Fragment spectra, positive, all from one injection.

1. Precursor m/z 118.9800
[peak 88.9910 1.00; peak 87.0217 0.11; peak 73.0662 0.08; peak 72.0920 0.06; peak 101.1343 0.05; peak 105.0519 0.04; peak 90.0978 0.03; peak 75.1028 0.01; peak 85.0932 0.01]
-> Reads as inorganic or metal-containing ion. This scan alone may not settle the call. RT = 517 s

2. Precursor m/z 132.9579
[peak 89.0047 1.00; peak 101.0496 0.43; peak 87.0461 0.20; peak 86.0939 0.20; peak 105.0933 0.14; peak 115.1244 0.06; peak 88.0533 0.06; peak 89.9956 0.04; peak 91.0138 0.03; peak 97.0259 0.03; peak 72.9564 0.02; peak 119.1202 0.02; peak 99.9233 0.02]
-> Reads as inorganic or metal-containing ion. This scan alone may not settle the call. RT = 518 s

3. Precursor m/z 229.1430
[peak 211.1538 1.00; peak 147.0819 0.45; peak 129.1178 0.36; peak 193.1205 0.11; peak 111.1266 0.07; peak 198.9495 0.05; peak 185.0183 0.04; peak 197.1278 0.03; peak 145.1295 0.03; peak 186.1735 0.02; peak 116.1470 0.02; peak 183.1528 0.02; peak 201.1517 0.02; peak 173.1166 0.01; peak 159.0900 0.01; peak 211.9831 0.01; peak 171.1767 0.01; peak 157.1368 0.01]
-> Neutral losses: 2 H2O to 193.1205. Composition C12H21O4+; not identified further. This scan alone may not settle the call. Much of the strong signal is not assigned to this ion. RT = 518 s

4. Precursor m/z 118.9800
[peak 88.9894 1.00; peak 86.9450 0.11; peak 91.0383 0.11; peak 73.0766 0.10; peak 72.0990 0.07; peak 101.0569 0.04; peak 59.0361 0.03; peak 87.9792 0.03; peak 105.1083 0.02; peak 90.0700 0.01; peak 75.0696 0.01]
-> Reads as inorganic or metal-containing ion. This scan alone may not settle the call. RT = 518 s

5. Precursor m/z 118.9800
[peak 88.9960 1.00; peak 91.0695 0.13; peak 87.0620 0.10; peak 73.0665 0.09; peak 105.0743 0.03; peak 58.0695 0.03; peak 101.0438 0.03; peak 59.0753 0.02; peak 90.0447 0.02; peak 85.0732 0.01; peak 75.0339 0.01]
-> Reads as inorganic or metal-containing ion. This scan alone may not settle the call. RT = 519 s

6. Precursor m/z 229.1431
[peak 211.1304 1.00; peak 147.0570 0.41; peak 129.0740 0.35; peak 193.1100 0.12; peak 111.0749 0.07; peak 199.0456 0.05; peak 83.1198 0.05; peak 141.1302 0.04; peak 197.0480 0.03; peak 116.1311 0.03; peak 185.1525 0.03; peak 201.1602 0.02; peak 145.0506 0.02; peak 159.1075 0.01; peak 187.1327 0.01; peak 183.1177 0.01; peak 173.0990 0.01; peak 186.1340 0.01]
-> Ion formula probably C12H21O4+. This scan alone may not settle the call. RT = 519 s

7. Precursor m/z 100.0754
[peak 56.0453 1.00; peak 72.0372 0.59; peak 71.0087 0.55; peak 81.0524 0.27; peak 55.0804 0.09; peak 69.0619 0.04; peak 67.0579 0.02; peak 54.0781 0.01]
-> Composition C5H10NO+; not identified further. This scan alone may not settle the call. Much of the strong signal is not assigned to this ion. RT = 519 s

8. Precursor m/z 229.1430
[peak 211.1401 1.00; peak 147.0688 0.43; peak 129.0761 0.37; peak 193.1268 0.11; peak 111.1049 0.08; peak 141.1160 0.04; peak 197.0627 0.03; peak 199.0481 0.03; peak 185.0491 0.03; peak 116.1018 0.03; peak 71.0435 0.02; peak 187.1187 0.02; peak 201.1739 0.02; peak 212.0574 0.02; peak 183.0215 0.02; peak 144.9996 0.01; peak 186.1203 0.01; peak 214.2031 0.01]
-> Composition C12H21O4+; not identified further. This scan alone may not settle the call. Much of the strong signal is not assigned to this ion. RT = 520 s

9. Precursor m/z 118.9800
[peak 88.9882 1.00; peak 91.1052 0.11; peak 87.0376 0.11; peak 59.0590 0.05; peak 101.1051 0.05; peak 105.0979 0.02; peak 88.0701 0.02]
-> Reads as inorganic or metal-containing ion. This scan alone may not settle the call. RT = 520 s

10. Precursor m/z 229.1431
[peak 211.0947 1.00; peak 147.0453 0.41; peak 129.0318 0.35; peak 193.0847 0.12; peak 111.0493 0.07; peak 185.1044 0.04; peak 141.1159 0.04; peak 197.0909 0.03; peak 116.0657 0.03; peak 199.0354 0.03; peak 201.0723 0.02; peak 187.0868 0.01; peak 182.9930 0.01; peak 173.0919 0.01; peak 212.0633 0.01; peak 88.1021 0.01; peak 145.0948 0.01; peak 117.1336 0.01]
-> Ion formula probably C12H21O4+. This scan alone may not settle the call. Much of the strong signal is not assigned to this ion. RT = 521 s

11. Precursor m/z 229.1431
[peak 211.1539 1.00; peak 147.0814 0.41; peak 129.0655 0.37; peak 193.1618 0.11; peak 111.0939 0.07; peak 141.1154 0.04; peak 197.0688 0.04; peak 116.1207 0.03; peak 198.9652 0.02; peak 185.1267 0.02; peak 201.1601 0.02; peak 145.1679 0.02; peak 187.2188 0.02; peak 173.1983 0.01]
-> Ion formula probably C12H21O4+. This scan alone may not settle the call. Much of the strong signal is not assigned to this ion. RT = 522 s

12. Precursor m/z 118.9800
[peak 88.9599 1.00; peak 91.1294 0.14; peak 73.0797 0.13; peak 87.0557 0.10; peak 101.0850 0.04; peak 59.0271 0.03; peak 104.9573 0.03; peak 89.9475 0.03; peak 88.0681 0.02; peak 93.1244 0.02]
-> Reads as inorganic or metal-containing ion. This scan alone may not settle the call. RT = 522 s

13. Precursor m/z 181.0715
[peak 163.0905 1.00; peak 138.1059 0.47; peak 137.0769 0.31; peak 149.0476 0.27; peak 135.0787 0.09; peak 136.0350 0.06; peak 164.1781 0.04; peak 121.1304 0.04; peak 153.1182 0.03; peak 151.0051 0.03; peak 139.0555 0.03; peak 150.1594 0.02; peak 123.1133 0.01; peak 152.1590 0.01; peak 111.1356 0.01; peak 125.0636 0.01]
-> Composition C7H9N4O2+; not identified further. This scan alone may not settle the call. Much of the strong signal is not assigned to this ion. RT = 523 s

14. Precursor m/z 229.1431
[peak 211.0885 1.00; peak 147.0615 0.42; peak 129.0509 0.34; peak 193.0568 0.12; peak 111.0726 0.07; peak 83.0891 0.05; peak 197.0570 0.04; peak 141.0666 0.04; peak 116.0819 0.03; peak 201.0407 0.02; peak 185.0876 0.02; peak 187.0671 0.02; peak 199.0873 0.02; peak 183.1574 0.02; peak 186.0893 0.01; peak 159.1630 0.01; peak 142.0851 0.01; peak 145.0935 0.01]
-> Composition C12H21O4+; not identified further. This scan alone may not settle the call. Much of the strong signal is not assigned to this ion. RT = 523 s

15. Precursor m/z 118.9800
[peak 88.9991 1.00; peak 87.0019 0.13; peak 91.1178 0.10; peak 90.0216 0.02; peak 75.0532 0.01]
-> Reads as inorganic or metal-containing ion. This scan alone may not settle the call. RT = 523 s

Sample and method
Species: Homo sapiens
Acquired on: LTQ Orbitrap Velos (Thermo Scientific)
Material: maternal plasma
Project: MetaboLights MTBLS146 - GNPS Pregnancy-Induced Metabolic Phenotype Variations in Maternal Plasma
